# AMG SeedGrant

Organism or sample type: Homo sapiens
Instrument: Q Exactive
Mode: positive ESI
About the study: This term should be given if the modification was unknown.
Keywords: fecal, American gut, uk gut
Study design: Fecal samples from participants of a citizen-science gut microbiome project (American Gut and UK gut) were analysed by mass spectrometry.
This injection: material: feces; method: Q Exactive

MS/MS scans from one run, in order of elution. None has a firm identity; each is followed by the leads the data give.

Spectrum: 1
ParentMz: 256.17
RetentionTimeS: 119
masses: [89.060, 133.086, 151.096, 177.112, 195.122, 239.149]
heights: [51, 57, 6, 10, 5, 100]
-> Unassigned.

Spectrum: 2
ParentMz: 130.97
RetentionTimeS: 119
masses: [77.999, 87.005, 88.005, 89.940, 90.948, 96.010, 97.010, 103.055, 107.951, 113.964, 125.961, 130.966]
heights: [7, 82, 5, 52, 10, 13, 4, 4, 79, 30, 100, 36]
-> Reads as inorganic or metal-containing ion.

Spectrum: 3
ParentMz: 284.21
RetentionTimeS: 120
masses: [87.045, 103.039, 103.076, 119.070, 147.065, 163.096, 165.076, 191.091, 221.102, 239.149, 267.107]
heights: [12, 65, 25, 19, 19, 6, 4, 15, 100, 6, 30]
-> No annotation.

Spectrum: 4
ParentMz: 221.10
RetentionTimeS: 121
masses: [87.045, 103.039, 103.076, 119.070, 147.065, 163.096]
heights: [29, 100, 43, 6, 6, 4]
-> Low-mass fragments fit 119.070 C5H11O3+.

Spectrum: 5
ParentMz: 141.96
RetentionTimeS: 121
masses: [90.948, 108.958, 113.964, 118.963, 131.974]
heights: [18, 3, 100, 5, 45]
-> Reads as inorganic or metal-containing ion.

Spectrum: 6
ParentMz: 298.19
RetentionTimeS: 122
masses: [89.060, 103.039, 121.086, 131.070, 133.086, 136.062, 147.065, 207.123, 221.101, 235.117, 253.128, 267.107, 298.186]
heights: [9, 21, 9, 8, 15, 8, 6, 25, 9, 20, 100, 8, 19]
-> Low-mass fragments fit 133.086 C6H13O3+, 121.086 C5H13O3+, 89.060 C4H9O2+.

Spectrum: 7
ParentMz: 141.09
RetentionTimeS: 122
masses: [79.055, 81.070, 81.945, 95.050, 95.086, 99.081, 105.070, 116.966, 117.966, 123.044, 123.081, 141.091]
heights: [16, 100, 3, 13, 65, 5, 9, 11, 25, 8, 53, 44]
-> Low-mass fragments fit 123.081 C8H11O+, 95.086 C7H11+, 95.050 C6H7O+, 81.070 C6H9+, 79.055 C6H7+.

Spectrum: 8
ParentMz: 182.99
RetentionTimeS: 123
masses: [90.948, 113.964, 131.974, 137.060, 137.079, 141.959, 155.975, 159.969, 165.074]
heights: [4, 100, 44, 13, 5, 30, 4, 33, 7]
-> Reads as inorganic or metal-containing ion.

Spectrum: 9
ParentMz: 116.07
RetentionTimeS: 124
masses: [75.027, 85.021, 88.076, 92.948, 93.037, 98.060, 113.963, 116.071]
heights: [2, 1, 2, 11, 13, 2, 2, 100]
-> Low-mass fragments fit 98.060 C5H8NO+, 88.076 C4H10NO+.

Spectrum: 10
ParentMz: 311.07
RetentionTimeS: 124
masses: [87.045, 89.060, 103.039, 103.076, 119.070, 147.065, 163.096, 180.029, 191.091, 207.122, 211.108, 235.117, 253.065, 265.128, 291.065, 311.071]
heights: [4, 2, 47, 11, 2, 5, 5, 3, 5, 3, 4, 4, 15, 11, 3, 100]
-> Low-mass fragments fit 119.070 C5H11O3+, 103.076 C5H11O2+, 103.039 C4H7O3+, 87.045 C4H7O2+.

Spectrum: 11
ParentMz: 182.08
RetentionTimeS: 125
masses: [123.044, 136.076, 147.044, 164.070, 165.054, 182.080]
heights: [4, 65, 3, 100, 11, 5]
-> Low-mass fragments fit 136.076 C8H10NO+.

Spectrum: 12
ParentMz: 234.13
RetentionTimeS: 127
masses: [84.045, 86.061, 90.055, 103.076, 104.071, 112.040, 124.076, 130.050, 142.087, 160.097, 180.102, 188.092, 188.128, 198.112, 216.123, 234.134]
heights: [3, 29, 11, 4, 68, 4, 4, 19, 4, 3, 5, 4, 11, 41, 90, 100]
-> Unassigned.

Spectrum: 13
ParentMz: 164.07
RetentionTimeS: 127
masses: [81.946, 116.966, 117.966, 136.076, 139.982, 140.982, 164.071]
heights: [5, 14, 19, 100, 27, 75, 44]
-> Low-mass fragments fit 136.076 C8H10NO+.

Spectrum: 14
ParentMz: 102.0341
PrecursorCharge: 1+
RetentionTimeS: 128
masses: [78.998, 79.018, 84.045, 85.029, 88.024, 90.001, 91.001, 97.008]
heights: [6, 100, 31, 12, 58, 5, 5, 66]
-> Not annotated.

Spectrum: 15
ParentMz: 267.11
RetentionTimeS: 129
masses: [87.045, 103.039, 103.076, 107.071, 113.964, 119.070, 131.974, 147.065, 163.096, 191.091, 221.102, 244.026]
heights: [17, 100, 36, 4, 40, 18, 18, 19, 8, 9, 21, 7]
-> Low-mass fragments fit 119.070 C5H11O3+, 103.076 C5H11O2+, 103.039 C4H7O3+, 87.045 C4H7O2+.

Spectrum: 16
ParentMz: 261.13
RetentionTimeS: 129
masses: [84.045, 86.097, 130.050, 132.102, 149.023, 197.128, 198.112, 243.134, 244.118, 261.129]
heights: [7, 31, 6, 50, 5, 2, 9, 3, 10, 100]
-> Not annotated.

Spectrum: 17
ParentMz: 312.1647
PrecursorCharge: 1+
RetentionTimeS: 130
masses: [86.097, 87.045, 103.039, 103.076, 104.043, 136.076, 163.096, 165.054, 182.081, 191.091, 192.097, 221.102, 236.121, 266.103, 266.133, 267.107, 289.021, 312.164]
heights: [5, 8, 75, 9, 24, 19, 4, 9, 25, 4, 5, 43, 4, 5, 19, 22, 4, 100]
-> Low-mass fragments fit 136.076 C8H10NO+, 103.076 C5H11O2+, 103.039 C4H7O3+, 87.045 C4H7O2+, 86.097 C5H12N+.

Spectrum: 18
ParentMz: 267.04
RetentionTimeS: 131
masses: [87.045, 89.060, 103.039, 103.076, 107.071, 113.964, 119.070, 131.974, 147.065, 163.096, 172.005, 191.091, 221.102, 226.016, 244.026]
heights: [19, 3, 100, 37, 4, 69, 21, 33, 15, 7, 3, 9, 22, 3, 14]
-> Reads as metal adduct ion.

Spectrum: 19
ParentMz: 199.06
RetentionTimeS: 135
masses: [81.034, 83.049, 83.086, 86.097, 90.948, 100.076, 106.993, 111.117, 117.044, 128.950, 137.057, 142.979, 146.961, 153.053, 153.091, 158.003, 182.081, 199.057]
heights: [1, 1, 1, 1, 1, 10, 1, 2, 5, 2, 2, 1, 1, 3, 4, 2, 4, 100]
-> Low-mass fragments fit 83.049 C5H7O+.

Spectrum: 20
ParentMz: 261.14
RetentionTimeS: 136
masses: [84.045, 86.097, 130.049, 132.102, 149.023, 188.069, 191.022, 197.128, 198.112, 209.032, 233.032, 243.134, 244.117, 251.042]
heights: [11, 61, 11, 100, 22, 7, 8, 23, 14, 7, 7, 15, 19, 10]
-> Low-mass fragments fit 86.097 C5H12N+, 84.045 C4H6NO+.

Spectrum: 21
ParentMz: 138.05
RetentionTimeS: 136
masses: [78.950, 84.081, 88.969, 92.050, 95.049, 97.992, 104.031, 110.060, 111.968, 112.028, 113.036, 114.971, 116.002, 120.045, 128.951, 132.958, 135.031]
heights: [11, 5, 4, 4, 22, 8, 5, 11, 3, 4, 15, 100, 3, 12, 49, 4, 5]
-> No annotation.

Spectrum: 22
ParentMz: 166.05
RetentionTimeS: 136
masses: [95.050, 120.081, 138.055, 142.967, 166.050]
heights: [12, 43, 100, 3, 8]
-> Low-mass fragments fit 138.055 C7H8NO2+, 95.050 C6H7O+.

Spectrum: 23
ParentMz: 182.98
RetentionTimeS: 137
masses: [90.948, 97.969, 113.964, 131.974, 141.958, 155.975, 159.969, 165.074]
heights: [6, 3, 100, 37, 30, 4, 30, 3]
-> Reads as inorganic or metal-containing ion.

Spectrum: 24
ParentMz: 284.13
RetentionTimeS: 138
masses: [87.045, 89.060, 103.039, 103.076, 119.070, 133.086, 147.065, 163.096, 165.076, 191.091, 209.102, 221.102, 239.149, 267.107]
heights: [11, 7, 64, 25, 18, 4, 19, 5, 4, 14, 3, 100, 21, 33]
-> Low-mass fragments fit 119.070 C5H11O3+, 103.076 C5H11O2+, 103.039 C4H7O3+, 89.060 C4H9O2+, 87.045 C4H7O2+.

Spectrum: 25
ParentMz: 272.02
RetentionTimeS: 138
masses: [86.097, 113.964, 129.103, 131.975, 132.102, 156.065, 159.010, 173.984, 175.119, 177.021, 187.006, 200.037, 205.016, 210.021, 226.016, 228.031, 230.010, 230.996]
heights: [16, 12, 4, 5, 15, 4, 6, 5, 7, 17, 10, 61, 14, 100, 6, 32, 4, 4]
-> No annotation.
